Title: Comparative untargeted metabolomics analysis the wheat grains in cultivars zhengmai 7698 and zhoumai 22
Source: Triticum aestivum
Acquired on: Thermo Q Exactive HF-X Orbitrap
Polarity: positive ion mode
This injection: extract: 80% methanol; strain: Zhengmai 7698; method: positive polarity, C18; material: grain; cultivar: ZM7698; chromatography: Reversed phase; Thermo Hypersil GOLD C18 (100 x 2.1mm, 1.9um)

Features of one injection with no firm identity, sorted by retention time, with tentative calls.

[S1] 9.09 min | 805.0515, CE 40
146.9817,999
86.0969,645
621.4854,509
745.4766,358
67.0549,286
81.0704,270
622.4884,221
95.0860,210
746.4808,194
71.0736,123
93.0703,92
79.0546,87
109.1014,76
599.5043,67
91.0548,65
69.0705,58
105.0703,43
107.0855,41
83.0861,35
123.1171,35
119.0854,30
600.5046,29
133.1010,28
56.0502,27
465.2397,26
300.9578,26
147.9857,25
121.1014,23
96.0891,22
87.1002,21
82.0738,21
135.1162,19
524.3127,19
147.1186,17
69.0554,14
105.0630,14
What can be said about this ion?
By mass alone: 109.1014 C8H13+, 95.0860 C7H11+, 93.0703 C7H9+, 91.0548 C7H7+, 86.0969 C5H12N+, 81.0704 C6H9+, 79.0546 C6H7+, 69.0705 C5H9+, 67.0549 C5H7+. The spectrum may be mixed.

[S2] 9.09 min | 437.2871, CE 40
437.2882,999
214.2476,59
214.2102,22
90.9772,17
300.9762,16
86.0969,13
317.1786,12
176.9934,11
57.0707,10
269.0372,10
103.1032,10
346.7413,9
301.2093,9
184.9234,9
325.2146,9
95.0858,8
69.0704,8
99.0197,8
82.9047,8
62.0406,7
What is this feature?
By mass alone: 95.0858 C7H11+, 86.0969 C5H12N+, 69.0704 C5H9+, 57.0707 C4H9+.

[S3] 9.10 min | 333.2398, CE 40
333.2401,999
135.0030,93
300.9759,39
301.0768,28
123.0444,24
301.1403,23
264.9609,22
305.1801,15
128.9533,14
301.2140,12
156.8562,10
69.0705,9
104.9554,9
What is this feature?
Neutral losses: CH4O to 301.2140. By mass alone: 123.0444 C7H7O2+, 69.0705 C5H9+.

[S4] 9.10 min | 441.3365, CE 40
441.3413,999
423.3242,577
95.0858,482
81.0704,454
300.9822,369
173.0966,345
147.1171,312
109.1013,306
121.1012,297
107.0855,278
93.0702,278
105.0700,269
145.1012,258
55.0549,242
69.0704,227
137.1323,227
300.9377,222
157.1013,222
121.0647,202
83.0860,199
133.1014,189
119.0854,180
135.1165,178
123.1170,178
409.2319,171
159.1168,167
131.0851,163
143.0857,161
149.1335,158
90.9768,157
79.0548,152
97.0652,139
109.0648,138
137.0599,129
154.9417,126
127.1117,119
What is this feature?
By mass alone: 159.1168 C12H15+, 157.1013 C12H13+, 149.1335 C11H17+, 147.1171 C11H15+, 145.1012 C11H13+, 143.0857 C11H11+, 137.1323 C10H17+, 135.1165 C10H15+, 133.1014 C10H13+, 131.0851 C10H11+, 123.1170 C9H15+, 121.1012 C9H13+, 119.0854 C9H11+, 109.1013 C8H13+, 107.0855 C8H11+, 105.0700 C8H9+, 97.0652 C6H9O+, 95.0858 C7H11+, 93.0702 C7H9+, 83.0860 C6H11+, 81.0704 C6H9+, 79.0548 C6H7+, 69.0704 C5H9+, 55.0549 C4H7+.

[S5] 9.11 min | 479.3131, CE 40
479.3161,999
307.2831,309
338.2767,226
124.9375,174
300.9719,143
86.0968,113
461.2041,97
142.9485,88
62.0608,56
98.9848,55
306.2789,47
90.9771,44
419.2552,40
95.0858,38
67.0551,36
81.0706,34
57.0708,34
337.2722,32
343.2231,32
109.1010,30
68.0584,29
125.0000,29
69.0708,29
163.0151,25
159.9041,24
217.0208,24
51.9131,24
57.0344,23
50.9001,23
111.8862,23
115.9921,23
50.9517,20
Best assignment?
By mass alone: 109.1010 C8H13+, 95.0858 C7H11+, 86.0968 C5H12N+, 81.0706 C6H9+, 69.0708 C5H9+, 67.0551 C5H7+, 62.0608 C2H8NO+, 57.0708 C4H9+, 57.0344 C3H5O+. The spectrum may be mixed.

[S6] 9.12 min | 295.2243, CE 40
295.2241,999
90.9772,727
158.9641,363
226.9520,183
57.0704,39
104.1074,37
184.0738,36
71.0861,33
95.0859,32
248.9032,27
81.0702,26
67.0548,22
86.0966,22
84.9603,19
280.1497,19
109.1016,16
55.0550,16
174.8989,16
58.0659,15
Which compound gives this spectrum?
By mass alone: 104.1074 C5H14NO+, 57.0704 C4H9+.

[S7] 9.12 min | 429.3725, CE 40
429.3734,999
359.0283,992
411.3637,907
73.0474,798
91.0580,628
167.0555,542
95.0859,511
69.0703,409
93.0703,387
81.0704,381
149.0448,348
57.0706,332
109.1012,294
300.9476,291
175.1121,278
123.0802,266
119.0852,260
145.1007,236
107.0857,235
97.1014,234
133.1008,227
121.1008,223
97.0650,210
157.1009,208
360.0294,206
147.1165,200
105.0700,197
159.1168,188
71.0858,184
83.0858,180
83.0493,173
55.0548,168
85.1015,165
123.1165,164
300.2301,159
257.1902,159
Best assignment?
Likely formula C29H48O2 ([M+H]+, ion C29H49O2+). Likely class: Steroids and steroid derivatives.
Peaks:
- m/z 429.3734 C29H49O2+ precursor
- m/z 411.3637 C29H47O+ loss of H2O
- m/z 257.1902 C18H25O+
- m/z 175.1121 C12H15O+
- m/z 159.1168 C12H15+
- m/z 157.1009 C12H13+
- m/z 147.1165 C11H15+
- m/z 145.1007 C11H13+
- m/z 133.1008 C10H13+
- m/z 123.1165 C9H15+
- m/z 123.0802 C8H11O+
- m/z 121.1008 C9H13+
- m/z 119.0852 C9H11+
- m/z 109.1012 C8H13+
- m/z 107.0857 C8H11+
- m/z 105.0700 C8H9+
- m/z 97.1014 C7H13+
- m/z 97.0650 C6H9O+
- m/z 95.0859 C7H11+
- m/z 93.0703 C7H9+
- m/z 85.1015 C6H13+
- m/z 83.0858 C6H11+
- m/z 83.0493 C5H7O+
- m/z 81.0704 C6H9+
- m/z 71.0858 C5H11+
- m/z 69.0703 C5H9+
- m/z 57.0706 C4H9+
- m/z 55.0548 C4H7+
Candidates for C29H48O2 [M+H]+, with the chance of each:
- 6alpha-hydroxystigmast-4-en-3-one, CCC(CCC(C)C1CCC2C3CC(O)C4=CC(=O)CCC4(C)C3CCC12C)C(C)C (24%)
- CCC(CCC(C)C1CCC2C3C(=O)C=C4CC(O)CCC4(C)C3CCC12C)C(C)C (7%)
- something else (69%)

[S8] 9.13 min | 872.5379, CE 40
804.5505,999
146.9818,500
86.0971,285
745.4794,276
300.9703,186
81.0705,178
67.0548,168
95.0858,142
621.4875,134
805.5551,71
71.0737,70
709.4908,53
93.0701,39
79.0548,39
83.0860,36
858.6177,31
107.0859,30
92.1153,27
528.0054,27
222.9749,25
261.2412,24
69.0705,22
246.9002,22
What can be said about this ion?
By mass alone: 95.0858 C7H11+, 86.0971 C5H12N+, 81.0705 C6H9+, 67.0548 C5H7+.

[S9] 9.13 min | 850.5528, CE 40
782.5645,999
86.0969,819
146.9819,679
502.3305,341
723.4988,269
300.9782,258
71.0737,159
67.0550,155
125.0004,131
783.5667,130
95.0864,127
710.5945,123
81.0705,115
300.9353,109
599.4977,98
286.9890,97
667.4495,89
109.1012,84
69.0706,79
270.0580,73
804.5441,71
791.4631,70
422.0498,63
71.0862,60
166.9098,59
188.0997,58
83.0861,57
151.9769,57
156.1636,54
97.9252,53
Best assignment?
By mass alone: 109.1012 C8H13+, 95.0864 C7H11+, 86.0969 C5H12N+, 83.0861 C6H11+, 81.0705 C6H9+, 71.0862 C5H11+, 69.0706 C5H9+, 67.0550 C5H7+.

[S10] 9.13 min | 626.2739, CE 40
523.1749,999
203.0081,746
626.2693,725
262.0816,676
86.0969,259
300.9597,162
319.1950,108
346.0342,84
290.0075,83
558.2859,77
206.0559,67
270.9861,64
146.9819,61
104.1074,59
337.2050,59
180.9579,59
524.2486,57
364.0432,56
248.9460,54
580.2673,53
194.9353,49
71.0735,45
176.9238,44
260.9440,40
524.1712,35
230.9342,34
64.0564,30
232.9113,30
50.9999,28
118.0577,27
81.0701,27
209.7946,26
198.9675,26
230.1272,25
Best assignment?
By mass alone: 104.1074 C5H14NO+, 86.0969 C5H12N+.

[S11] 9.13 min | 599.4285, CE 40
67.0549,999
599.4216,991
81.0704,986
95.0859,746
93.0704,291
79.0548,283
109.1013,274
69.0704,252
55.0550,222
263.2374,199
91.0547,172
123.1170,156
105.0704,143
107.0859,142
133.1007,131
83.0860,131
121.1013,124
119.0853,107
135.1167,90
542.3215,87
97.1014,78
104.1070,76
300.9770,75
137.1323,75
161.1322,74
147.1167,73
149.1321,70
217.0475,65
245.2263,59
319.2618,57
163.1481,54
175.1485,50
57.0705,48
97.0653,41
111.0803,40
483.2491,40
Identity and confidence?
Formula candidates: C37H59O6+ 0.31. By mass alone: 163.1481 C12H19+, 161.1322 C12H17+, 149.1321 C11H17+, 147.1167 C11H15+, 137.1323 C10H17+, 135.1167 C10H15+, 133.1007 C10H13+, 123.1170 C9H15+, 121.1013 C9H13+, 119.0853 C9H11+, 109.1013 C8H13+, 107.0859 C8H11+, 105.0704 C8H9+, 104.1070 C5H14NO+, 97.1014 C7H13+, 95.0859 C7H11+, 93.0704 C7H9+, 91.0547 C7H7+, 83.0860 C6H11+, 81.0704 C6H9+, 79.0548 C6H7+, 69.0704 C5H9+, 67.0549 C5H7+, 55.0550 C4H7+.

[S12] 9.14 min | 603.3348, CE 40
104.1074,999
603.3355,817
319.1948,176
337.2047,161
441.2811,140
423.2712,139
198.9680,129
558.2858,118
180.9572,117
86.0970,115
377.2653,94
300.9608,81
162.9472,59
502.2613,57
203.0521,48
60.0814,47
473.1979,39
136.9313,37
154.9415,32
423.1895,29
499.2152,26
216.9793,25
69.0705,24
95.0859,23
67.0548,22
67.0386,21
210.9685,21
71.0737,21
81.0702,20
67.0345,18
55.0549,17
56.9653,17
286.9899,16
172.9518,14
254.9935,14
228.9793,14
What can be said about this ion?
Neutral losses: C6H10O5 to 441.2811, C6H12O6 to 423.2712. By mass alone: 104.1074 C5H14NO+, 86.0970 C5H12N+.

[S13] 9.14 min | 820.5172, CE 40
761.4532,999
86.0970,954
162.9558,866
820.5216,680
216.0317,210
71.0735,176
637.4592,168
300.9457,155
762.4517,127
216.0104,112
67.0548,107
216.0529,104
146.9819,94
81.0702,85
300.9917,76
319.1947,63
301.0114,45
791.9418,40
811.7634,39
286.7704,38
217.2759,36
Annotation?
By mass alone: 86.0970 C5H12N+, 81.0702 C6H9+, 67.0548 C5H7+.

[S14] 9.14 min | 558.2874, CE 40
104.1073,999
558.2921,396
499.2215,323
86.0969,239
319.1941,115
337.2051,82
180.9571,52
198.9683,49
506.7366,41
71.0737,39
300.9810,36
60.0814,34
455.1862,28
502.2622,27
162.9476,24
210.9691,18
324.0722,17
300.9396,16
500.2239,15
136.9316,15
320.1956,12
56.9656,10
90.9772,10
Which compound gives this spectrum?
By mass alone: 104.1073 C5H14NO+, 86.0969 C5H12N+.

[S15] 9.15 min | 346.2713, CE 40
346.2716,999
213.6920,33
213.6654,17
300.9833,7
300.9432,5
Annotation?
The ion is C20H37NNaO2+. This ion alone may not settle the call.

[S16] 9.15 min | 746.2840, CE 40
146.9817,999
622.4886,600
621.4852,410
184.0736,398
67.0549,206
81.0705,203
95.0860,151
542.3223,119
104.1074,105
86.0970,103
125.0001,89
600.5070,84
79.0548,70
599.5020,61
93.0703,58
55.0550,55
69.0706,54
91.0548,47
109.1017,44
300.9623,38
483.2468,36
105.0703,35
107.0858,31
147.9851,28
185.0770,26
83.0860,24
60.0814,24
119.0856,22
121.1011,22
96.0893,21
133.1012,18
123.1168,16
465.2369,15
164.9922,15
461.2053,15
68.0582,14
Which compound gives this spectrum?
By mass alone: 104.1074 C5H14NO+, 95.0860 C7H11+, 93.0703 C7H9+, 86.0970 C5H12N+, 81.0705 C6H9+, 79.0548 C6H7+, 69.0706 C5H9+, 67.0549 C5H7+, 55.0550 C4H7+.
